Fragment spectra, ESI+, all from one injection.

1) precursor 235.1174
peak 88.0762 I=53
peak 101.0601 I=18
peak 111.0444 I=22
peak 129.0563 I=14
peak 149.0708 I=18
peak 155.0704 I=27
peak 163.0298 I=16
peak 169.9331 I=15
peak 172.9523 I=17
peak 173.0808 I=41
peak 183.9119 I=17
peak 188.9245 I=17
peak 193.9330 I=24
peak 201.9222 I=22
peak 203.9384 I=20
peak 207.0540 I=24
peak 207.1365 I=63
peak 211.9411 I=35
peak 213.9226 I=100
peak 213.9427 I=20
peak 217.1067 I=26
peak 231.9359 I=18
Likely formula C10H18O6 ([M+H]+, ion C10H19O6+). Some main peaks are unassigned, so the spectrum may be mixed. Elutes at 0.5 min.

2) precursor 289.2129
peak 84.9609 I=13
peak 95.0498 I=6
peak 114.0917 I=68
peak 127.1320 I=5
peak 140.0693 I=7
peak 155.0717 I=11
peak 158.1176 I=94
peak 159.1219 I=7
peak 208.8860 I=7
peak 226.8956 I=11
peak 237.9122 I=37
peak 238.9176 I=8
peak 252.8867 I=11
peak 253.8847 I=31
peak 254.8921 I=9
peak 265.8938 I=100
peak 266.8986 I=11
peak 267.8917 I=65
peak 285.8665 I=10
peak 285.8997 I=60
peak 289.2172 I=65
By mass alone: 114.0917 C6H12NO+, 95.0498 C6H7O+. Formula: undetermined. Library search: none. Elutes at 0.5 min.

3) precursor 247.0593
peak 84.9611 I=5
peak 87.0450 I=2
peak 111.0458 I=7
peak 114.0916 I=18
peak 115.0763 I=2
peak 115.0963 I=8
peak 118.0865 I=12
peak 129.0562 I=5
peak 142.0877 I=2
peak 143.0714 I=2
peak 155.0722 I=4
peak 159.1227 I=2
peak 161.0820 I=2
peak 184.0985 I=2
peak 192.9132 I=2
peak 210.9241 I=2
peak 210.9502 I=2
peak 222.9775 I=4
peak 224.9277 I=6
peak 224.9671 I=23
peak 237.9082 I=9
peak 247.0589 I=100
Tentative composition C9H12KN4O2+. This ion alone may not settle the call. Elutes at 0.5 min.

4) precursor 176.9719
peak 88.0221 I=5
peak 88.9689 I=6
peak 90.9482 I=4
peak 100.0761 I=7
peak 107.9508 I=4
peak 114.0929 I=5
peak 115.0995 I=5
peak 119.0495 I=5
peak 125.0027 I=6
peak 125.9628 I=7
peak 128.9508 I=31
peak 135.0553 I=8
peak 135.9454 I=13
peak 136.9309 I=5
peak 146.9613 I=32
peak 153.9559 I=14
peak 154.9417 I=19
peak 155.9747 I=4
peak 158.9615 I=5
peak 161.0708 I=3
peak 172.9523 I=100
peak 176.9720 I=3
Probably not a sample metabolite as such: iron adduct ion, FeC3H7NO4+. Elutes at 0.5 min.

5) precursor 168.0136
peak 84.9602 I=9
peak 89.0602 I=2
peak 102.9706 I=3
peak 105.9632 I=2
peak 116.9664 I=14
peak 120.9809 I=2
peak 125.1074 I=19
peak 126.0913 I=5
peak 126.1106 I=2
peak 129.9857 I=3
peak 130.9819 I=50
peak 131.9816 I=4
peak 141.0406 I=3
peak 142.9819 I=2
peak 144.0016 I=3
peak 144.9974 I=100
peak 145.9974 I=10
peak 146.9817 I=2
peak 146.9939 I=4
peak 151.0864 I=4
Likely inorganic or metal-containing ion. A better scan would help confirm this. Elutes at 0.5 min.

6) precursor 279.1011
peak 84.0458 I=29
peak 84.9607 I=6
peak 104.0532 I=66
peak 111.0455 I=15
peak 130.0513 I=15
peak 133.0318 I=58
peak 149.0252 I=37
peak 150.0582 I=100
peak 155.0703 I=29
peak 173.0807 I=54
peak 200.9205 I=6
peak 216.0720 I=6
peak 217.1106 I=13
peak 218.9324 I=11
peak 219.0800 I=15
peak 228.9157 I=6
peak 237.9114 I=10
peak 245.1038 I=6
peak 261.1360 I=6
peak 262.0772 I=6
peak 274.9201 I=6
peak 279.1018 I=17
Likely gamma-Glutamylmethionine, CSCCC(NC(=O)CCC(N)C(=O)O)C(=O)O or a close isomer (C10H18N2O5S, [M+H]+). Likely class: Carboxylic acids and derivatives. A better scan would help confirm this. Elutes at 0.6 min.
Candidates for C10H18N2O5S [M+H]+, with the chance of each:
  gamma-Glutamylmethionine, CSCCC(NC(=O)CCC(N)C(=O)O)C(=O)O: 0.25
  something else: 0.75
Annotated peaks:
  279.1018 = C10H19N2O5S+ precursor
  219.0800 = C8H15N2O3S+ (loss of C2H4O2)
  173.0807 = C8H13O4+
  150.0582 = C5H12NO2S+
  133.0318 = C5H9O2S+
  104.0532 = C4H10NS+

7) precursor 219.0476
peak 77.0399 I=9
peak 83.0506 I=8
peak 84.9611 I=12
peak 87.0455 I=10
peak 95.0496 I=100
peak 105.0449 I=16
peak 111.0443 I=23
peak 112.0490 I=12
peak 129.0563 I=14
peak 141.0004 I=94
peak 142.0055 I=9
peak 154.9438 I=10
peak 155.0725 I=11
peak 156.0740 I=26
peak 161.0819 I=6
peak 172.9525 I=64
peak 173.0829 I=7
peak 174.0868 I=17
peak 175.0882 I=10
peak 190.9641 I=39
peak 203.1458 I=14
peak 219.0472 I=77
Diphenylsulfone, O=S(=O)(c1ccccc1)c1ccccc1 or a close isomer (C12H10O2S, [M+H]+). Elutes at 0.6 min.

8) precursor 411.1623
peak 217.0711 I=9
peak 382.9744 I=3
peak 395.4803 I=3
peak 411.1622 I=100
Tentative composition C18H28NaO9+. Elutes at 0.6 min.
Candidates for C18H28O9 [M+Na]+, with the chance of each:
  COC(=O)C1=COC(OC2OC(CO)C(OC)C(O)C2O)C2C(C)CCC12: 0.07
  COCC1OC(OC2OC=C(C(=O)OC)C3CCC(C)C23)C(O)C(O)C1O: 0.05
  COC(=O)C1=COC(OC2OC(CO)C(O)C(O)C2OC)C2C(C)CCC12: 0.03
  something else: 0.85
Annotated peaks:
  411.1622 = C18H28NaO9+ precursor
  217.0711 = C9H13O6+

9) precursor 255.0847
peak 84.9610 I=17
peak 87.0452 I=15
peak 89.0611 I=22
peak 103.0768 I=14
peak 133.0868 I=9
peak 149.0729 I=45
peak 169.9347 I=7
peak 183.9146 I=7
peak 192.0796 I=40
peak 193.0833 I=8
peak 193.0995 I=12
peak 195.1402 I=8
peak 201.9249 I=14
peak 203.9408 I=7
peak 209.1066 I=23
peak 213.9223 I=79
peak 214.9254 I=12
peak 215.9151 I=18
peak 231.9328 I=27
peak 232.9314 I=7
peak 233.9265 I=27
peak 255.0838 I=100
Tentative composition C10H16NaO6+. Some main peaks are unassigned, so the spectrum may be mixed. Elutes at 0.6 min.

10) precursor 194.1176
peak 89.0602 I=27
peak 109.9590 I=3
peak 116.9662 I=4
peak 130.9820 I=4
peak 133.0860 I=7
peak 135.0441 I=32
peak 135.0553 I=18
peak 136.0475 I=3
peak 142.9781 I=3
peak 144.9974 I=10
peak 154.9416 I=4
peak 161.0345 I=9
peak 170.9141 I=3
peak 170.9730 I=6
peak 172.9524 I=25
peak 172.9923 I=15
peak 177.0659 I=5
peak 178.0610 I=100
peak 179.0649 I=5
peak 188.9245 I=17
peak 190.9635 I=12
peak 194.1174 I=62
Tentative composition C11H16NO2+. Some main peaks are unassigned, so the spectrum may be mixed. Elutes at 0.6 min.

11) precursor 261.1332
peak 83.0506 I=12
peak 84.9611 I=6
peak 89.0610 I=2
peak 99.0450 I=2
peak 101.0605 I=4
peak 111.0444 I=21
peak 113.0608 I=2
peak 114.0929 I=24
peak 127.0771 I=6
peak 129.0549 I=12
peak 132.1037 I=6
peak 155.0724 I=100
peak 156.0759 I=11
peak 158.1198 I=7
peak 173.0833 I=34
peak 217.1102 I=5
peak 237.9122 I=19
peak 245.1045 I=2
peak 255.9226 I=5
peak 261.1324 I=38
Probably not a sample metabolite as such: magnesium adduct ion, MgC12H19N3O2+. Elutes at 0.6 min.

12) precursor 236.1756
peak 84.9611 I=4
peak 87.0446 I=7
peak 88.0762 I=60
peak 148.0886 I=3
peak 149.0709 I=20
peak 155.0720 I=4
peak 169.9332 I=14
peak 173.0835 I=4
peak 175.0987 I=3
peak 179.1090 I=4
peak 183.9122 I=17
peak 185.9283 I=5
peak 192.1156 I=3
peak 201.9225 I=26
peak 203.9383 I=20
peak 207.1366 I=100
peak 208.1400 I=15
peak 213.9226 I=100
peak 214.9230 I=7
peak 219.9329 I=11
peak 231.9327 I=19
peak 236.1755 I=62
By mass alone: 88.0762 C4H10NO+. Formula: undetermined. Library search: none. Elutes at 0.6 min.

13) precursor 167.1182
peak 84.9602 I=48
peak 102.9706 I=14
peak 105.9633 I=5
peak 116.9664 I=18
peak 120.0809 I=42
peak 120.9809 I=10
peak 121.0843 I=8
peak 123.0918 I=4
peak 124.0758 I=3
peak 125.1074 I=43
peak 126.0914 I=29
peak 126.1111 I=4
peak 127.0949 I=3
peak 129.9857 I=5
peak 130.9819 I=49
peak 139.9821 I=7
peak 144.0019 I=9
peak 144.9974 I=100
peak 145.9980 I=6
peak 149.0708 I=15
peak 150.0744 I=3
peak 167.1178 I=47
Tentative composition C9H15N2O+. Some main peaks are unassigned, so the spectrum may be mixed. Elutes at 0.6 min.

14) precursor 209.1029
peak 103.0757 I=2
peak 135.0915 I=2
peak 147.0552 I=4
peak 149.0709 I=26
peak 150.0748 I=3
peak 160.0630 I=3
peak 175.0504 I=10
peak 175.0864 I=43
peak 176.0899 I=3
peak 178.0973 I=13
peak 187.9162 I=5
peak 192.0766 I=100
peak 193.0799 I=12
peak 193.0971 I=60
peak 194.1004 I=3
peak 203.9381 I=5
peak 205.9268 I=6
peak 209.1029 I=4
Likely formula C9H12N4O2 ([M+H]+, ion C9H13N4O2+). Elutes at 0.7 min.

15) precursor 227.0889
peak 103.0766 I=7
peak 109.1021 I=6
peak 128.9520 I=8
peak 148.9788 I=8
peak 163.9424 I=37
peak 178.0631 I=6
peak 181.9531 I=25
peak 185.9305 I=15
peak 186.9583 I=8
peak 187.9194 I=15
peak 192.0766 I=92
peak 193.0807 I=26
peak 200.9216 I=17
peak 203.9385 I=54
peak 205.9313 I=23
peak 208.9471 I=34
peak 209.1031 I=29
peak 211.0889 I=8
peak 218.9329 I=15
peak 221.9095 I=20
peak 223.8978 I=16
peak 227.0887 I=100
Likely inorganic or metal-containing ion. A better scan would help confirm this. Elutes at 0.7 min.

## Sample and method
Source: Homo sapiens
MS platform: Q Exactive
Study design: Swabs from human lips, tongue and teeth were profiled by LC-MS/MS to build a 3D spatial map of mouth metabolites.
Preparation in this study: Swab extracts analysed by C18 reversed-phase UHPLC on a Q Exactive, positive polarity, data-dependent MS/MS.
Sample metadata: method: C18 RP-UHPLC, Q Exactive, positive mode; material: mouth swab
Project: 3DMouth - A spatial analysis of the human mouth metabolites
Keywords: Human, Swab, Mouth, Teeth
MassIVE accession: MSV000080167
